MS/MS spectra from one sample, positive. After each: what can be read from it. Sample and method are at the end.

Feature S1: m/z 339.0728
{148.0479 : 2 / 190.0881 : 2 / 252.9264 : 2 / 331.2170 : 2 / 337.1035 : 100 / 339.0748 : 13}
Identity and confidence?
Ion formula probably C13H15N4O5S+. A better scan would help confirm this. Some main peaks are unassigned, so the spectrum may be mixed. Eluted at 2.9 min.

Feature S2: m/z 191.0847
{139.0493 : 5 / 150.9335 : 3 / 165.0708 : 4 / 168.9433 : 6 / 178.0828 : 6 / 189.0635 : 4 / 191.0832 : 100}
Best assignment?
Ion formula probably C15H11+. Possibly formed in the source. Eluted at 3.4 min.

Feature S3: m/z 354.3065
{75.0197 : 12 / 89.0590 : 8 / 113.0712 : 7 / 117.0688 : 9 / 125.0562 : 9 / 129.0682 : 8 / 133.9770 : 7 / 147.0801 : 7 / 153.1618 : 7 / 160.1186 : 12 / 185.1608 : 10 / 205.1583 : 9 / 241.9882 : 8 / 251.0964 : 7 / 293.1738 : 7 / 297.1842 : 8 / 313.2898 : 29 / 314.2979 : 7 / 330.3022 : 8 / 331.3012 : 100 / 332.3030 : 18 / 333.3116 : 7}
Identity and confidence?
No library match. No confident formula. Eluted at 5.8 min.

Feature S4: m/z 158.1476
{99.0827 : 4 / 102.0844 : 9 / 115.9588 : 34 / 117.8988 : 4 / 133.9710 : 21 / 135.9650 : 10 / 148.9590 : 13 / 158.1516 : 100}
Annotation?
Reads as inorganic or metal-containing ion. (p = 0.80). Eluted at 6.6 min.

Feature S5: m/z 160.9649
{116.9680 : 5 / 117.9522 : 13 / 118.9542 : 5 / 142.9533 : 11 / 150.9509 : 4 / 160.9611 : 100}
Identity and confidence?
Reads as inorganic or metal-containing ion. (p = 0.80). Eluted at 6.9 min.

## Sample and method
Species: Homo sapiens
MS platform: maXis
This injection: run type: standard
Study: DrugMetabolism
